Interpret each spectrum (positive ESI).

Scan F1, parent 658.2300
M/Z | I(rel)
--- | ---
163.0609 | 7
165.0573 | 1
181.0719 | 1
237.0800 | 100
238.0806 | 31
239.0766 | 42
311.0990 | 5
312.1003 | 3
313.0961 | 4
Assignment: By mass alone: 163.0609 C6H11O5+. Tentative formulas, best first: C34H38ClN3NaO7+, score 0.10. tR 985 s.

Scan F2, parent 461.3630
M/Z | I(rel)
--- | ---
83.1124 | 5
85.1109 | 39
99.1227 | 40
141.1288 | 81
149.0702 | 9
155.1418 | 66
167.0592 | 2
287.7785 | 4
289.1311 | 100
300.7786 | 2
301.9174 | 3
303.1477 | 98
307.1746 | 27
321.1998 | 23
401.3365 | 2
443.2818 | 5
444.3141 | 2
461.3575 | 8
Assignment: Tentative composition C29H49O4+. Much of the strong signal is not assigned to this ion. tR 987 s.

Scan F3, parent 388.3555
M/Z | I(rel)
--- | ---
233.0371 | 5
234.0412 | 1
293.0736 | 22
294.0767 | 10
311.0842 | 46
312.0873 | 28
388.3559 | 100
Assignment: Tentative composition C24H47NNaO+. This ion alone may not settle the call. tR 975 s.

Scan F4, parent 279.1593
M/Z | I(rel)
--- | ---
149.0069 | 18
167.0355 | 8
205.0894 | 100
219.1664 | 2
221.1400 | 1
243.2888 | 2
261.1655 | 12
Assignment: Tentative composition C16H23O4+. Much of the strong signal is not assigned to this ion. tR 999 s.

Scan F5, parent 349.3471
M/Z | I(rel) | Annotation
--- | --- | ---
95.0855 | 9 | C7H11+
97.1012 | 13 | C7H13+
107.0857 | 1 | C8H11+
109.1014 | 9 | C8H13+
111.0807 | 2 | C7H11O+
111.1170 | 9 | C8H15+
121.1014 | 3 | C9H13+
123.1172 | 6 | C9H15+
125.1327 | 3 | C9H17+
135.1172 | 5 | C10H15+
137.1329 | 4 | C10H17+
149.1329 | 4 | C11H17+
151.1486 | 2 | C11H19+ (loss of C13H26O)
163.1485 | 2 | C12H19+ (loss of C12H26O)
165.1643 | 1 | C12H21+ (loss of C12H24O)
177.1644 | 2 | C13H21+ (loss of C11H24O)
331.3371 | 21 | C24H43+ (loss of H2O)
349.3473 | 100 | precursor
Assignment: Likely the lipid FA 24:1 (C24H46O2, [M+H-H2O]+). tR 976 s.

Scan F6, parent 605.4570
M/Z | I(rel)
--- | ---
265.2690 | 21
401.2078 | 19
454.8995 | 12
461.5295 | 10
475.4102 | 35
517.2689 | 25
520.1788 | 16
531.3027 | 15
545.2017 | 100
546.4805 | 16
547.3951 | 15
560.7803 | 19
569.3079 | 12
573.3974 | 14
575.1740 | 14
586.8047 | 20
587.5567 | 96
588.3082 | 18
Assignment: Tentative composition C32H65N2O6S+. This ion alone may not settle the call. tR 998 s.

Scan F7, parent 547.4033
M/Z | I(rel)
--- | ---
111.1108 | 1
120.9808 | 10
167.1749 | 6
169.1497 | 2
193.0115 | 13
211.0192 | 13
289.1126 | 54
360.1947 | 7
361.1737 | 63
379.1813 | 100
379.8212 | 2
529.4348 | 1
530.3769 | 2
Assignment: Tentative composition C30H59O6S+. This scan alone may not settle the call. Much of the strong signal is not assigned to this ion. tR 1000 s.

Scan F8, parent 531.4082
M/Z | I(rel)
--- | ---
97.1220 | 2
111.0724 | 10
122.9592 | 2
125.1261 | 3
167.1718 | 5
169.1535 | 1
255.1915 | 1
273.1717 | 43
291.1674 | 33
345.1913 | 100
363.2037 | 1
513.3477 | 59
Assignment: Tentative composition C30H59O5S+. This scan alone may not settle the call. Much of the strong signal is not assigned to this ion. tR 989 s.

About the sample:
MS platform: LTQ Velos ETD
Study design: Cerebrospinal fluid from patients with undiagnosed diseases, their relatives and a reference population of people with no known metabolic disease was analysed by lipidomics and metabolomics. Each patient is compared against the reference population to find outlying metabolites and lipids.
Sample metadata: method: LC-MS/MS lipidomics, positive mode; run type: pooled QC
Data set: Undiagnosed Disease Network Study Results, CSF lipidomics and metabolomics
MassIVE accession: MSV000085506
